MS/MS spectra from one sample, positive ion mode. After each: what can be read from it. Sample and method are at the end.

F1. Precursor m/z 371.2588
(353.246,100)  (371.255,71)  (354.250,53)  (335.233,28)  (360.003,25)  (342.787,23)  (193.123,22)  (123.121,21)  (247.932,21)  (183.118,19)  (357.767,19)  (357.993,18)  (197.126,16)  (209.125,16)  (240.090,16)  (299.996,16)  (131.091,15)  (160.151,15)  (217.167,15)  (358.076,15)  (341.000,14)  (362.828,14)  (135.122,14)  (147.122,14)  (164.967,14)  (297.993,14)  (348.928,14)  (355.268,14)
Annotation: Best ion formula, uncertain: C24H35O3+. Possibly formed in the source. Much of the strong signal is not assigned to this ion. RT = 255 s

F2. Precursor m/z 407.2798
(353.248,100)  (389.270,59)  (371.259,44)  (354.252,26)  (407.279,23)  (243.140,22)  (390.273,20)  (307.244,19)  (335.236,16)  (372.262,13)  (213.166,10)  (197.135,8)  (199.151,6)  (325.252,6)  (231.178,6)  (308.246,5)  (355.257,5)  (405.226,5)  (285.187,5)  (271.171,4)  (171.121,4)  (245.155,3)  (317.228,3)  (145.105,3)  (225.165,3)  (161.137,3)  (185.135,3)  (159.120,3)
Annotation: Composition C24H39O5+; not identified further. Likely class: Steroids and steroid derivatives. A better scan would help confirm this. RT = 255 s.
Peak assignments: 307.244 C23H31+ (loss of CH8O5) | 325.252 C23H33O+ (loss of CH6O4) | 335.236 C24H31O+ (loss of H8O4) | 353.248 C24H33O2+ (loss of 3 H2O) | 371.259 C24H35O3+ (loss of 2 H2O) | 389.270 C24H37O4+ (loss of H2O) | 407.279 precursor

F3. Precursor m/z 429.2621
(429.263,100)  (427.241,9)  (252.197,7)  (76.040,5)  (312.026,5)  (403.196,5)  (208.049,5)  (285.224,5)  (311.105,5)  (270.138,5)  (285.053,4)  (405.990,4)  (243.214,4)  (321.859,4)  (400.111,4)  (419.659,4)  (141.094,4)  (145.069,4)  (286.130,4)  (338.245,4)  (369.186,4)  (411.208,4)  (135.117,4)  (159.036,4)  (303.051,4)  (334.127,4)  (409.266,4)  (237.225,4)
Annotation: Best ion formula, uncertain: C24H38NaO5+. A better scan would help confirm this. RT = 256 s

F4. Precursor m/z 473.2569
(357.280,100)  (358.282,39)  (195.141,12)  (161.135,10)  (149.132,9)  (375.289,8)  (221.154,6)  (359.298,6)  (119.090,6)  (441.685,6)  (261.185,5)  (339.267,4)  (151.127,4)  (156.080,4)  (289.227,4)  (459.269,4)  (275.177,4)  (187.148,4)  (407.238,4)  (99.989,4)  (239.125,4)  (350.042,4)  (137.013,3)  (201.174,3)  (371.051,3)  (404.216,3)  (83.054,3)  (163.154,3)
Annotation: C24H41O7S+; most likely C24H40O7S as [M+H]+. No structure assigned. Likely class: Steroids and steroid derivatives. RT = 261 s.
Peak assignments: 119.090 C6H15S+ | 149.132 C11H17+ | 161.135 C9H21S+ | 221.154 C14H21O2+ | 261.185 C17H25O2+ | 357.280 C21H41O2S+ (loss of C3O5) | 375.289 C24H39O3+ (loss of H2O4S)

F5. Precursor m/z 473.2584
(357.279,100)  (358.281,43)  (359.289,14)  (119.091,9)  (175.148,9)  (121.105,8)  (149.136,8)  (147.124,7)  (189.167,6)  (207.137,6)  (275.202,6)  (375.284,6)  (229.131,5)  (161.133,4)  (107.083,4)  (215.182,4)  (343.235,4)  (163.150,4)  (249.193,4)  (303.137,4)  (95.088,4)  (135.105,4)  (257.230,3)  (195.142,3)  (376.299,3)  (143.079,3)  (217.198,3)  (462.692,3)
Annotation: C24H41O7S+; most likely C24H40O7S as [M+H]+. No structure assigned. Likely class: Steroids and steroid derivatives. A better scan would help confirm this. RT = 263 s.
Peak assignments: 161.133 C12H17+ | 175.148 C13H19+ | 189.167 C11H25S+ | 207.137 C13H19O2+ | 215.182 C13H27S+ | 357.279 C21H41O2S+ (loss of C3O5)

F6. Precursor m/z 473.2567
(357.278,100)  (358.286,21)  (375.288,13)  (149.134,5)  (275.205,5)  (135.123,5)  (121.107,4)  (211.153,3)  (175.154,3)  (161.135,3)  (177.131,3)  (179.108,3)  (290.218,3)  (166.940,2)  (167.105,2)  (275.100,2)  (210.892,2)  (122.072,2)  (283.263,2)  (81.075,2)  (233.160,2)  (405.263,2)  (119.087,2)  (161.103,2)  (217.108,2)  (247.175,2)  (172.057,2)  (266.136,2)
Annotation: Composition C24H41O7S+; not identified further. A better scan would help confirm this. Much of the strong signal is not assigned to this ion. RT = 263 s

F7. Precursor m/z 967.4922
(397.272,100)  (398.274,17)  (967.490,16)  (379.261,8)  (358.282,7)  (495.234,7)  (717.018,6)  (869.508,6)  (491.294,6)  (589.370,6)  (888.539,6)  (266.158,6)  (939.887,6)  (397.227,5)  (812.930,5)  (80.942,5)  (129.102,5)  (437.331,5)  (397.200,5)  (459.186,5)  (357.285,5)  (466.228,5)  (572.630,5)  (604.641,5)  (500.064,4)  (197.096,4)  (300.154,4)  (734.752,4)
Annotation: Best ion formula, uncertain: C48H80NaO14S2+. RT = 264 s.
Peak assignments: 357.285 C21H41O2S+ | 437.331 C23H49O5S+ | 967.490 precursor

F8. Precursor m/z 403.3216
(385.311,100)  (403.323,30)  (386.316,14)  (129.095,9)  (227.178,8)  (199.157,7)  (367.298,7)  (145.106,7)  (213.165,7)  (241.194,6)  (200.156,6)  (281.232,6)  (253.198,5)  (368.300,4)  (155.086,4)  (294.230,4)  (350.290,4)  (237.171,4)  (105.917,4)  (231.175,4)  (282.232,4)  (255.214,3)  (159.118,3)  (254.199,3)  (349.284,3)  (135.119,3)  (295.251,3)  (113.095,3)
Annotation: Tentatively CC(CCC(O)CCO)C1CCC2C3C(O)CC4CC(O)CCC4(C)C3CC(O)C12C or a related isomer (C26H46O5, [M+H-2H2O]+). Likely class: Steroids and steroid derivatives. RT = 268 s.
Peak assignments: 155.086 C12H11+ | 213.165 C16H21+ (loss of C10H22O3) | 227.178 C17H23+ (loss of C9H20O3) | 241.194 C18H25+ (loss of C8H18O3) | 367.298 C26H39O+ (loss of 2 H2O) | 385.311 C26H41O2+ (loss of H2O) | 403.323 precursor

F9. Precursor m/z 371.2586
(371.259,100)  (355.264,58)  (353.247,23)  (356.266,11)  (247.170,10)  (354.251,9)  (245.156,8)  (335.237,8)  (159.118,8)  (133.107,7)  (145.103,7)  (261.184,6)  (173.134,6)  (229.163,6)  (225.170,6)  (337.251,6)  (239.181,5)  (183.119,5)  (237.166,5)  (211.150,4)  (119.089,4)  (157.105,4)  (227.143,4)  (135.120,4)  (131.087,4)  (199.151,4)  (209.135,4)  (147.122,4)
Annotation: Composition C24H35O3+; not identified further. RT = 270 s

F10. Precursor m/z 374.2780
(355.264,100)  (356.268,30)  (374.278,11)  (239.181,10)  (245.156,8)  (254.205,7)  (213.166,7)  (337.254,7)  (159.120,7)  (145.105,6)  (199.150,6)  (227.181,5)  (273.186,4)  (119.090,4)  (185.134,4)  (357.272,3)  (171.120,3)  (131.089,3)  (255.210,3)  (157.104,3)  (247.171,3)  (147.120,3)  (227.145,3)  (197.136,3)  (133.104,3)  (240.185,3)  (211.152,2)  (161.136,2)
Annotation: Formula candidates: C22H36N3O2+, score 0.62. Top candidate: [M+H]+ of C22H35N3O2. If C22H36N3O2+: peaks explained: 273.186 C18H25O2+, 245.156 C16H21O2+, 239.181 C18H23+, 227.181 C17H23+. RT = 271 s

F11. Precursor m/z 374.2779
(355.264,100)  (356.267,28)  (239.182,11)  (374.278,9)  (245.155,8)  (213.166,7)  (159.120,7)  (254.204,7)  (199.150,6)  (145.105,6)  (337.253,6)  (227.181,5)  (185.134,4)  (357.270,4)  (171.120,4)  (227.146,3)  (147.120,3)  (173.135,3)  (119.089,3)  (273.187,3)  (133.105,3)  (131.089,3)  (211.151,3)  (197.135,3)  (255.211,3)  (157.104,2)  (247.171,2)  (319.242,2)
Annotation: Formula candidates: C22H36N3O2+, score 0.26. RT = 272 s

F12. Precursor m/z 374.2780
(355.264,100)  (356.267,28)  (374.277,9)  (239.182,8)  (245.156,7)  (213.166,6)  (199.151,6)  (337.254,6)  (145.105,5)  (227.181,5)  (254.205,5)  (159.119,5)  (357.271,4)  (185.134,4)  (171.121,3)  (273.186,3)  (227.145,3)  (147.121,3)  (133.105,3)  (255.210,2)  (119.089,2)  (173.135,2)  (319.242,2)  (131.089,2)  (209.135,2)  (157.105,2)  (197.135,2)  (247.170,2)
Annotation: Formula candidates: C22H36N3O2+, score 0.67. Top candidate: [M+H]+ of C22H35N3O2. If C22H36N3O2+: fragment formulas: 245.156 C16H21O2+, 239.182 C18H23+, 227.181 C17H23+, 213.166 C16H21+. RT = 273 s

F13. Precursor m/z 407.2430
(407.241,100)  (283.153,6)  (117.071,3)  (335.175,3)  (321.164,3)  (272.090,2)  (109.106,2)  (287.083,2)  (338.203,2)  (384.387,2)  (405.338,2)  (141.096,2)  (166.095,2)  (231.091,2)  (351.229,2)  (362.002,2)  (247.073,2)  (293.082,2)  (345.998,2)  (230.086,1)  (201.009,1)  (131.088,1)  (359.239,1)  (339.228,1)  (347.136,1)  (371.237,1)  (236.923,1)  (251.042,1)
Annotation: Neutral losses: CH4S to 359.239. RT = 275 s

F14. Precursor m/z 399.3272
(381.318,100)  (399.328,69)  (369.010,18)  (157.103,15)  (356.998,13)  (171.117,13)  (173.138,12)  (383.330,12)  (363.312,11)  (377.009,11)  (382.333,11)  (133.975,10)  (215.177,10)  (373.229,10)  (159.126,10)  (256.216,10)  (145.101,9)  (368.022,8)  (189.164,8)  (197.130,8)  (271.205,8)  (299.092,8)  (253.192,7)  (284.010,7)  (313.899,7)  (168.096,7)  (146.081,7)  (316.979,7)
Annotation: Composition C27H43O2+; not identified further. RT = 280 s

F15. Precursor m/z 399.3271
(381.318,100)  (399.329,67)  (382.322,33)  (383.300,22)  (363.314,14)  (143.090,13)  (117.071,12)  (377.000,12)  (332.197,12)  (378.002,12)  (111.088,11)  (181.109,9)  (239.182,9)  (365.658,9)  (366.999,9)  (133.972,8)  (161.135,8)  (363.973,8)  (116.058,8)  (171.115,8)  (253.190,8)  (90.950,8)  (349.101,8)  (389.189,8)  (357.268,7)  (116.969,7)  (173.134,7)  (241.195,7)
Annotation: Best ion formula, uncertain: C27H43O2+. RT = 281 s

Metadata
Sample origin: Homo sapiens
Mass spectrometer: impact
Extract: ethanol-water (9:1)
Time: day 18
Material: feces
Method: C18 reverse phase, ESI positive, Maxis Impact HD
Clinical group: healthy
Title: Malawi Legume Study
